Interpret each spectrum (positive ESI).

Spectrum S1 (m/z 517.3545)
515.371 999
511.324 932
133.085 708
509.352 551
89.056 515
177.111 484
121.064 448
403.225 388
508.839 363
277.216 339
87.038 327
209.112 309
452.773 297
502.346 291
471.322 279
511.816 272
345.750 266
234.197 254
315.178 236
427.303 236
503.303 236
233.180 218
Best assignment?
Best ion formula, uncertain: C28H51O8+. The selected precursor is its M+2 isotope peak. RT 811 s.

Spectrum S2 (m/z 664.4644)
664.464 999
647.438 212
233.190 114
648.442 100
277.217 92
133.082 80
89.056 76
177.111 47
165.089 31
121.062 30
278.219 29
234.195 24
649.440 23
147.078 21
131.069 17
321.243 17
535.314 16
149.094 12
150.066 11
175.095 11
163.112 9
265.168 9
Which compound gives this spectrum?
[M+NH4]+ of C34H62O11; best candidate, uncertain: Oxtoxynol-10, CC(C)(C)CC(C)(C)c1ccc(OCCOCCOCCOCCOCCOCCOCCOCCOCCOCCO)cc1. Likely class: Benzene and substituted derivatives. Confidence 0.60. RT 819 s.
Possible structures for C34H62O11 [M+NH4]+ (probability): Oxtoxynol-10, CC(C)(C)CC(C)(C)c1ccc(OCCOCCOCCOCCOCCOCCOCCOCCOCCOCCO)cc1: 0.60 | CCCCCCCCc1ccc(OCCOCCOCCOCCOCCOCCOCCOCCOCCOCCO)cc1: 0.10 | CCCCCC(C)(C)c1ccc(OCCOCCOCCOCCOCCOCCOCCOCCOCCOCCO)cc1: 0.04 | something else: 0.26
Peaks: 131.069 = C6H11O3+ | 163.112 = C11H15O+ | 165.089 = C10H13O2+ | 175.095 = C8H15O4+ | 177.111 = C8H17O4+ | 233.190 = C16H25O+ | 277.217 = C18H29O2+ | 321.243 = C20H33O3+ | 535.314 = C26H47O11+ | 647.438 = C34H63O11+ (loss of NH3) | 664.464 = C34H66NO11+ precursor

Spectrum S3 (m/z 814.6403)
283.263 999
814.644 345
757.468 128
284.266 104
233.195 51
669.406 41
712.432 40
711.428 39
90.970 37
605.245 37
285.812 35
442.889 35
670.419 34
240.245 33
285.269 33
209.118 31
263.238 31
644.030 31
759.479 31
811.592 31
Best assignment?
C46H88NO10+; most likely C46H84O10 as [M+NH4]+. No structure assigned. This scan alone may not settle the call. Confidence 0.92. RT 815 s.
Possible structures for C46H84O10 [M+NH4]+ (probability): CCCCCCCCCCCCCCCC(=O)OCCOCCOCCOCCOCCOCCOCCOCCOc1ccc(CCCCCCCC)cc1: 0.40 | something else: 0.60
Peaks: 283.263 = C18H35O2+ | 814.644 = C46H88NO10+ precursor

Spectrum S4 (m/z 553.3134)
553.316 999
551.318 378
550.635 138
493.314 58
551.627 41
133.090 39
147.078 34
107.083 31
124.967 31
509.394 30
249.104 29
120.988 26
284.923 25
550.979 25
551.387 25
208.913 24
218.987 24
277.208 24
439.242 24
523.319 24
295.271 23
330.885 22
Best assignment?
The ion is C28H50KO8+. This ion alone may not settle the call. RT 818 s.

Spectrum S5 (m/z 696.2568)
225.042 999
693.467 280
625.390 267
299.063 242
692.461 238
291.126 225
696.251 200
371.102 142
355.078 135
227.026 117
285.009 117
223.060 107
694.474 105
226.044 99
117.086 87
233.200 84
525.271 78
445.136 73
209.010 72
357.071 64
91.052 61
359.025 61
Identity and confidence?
Likely siloxane background ion. This scan alone may not settle the call. Confidence 0.93. RT 813 s.

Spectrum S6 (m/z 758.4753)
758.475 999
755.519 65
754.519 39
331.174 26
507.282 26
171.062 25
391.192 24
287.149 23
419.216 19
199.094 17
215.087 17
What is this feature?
Best ion formula, uncertain: C32H72NO18+. This ion alone may not settle the call. RT 814 s.

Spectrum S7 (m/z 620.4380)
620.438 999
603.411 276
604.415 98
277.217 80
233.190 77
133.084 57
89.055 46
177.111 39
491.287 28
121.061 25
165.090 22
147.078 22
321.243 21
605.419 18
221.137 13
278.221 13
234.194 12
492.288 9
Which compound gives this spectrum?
[M+NH4]+ of C32H58O10; best candidate, uncertain: Igepal CA, CC(C)(C)CC(C)(C)c1ccc(OCCOCCOCCOCCOCCOCCOCCOCCOCCO)cc1. Likely class: Benzene and substituted derivatives. Confidence 0.60. RT 817 s.
Possible structures for C32H58O10 [M+NH4]+ (probability): Igepal CA, CC(C)(C)CC(C)(C)c1ccc(OCCOCCOCCOCCOCCOCCOCCOCCOCCO)cc1: 0.60 | CCCCCCCCc1ccc(OCCOCCOCCOCCOCCOCCOCCOCCOCCO)cc1: 0.13 | something else: 0.27
Peaks: 165.090 = C10H13O2+ | 177.111 = C8H17O4+ | 221.137 = C10H21O5+ | 233.190 = C16H25O+ | 277.217 = C18H29O2+ | 321.243 = C20H33O3+ | 491.287 = C24H43O10+ | 603.411 = C32H59O10+ (loss of NH3) | 620.438 = C32H62NO10+ precursor

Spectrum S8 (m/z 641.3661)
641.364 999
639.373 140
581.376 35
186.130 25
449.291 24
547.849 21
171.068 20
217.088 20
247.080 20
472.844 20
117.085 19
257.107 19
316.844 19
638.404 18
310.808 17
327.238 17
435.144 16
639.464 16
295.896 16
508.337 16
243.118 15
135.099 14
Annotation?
The ion is C32H58KO10+. This ion alone may not settle the call. RT 813 s.

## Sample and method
Organism or sample type: Citrus sinensis
Acquired on: maXis 4G
Sample metadata: material: leaf; extract: ethanol (100%)
Dataset: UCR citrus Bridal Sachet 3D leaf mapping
Keywords: citrus, orange, HLB, greening, leaf
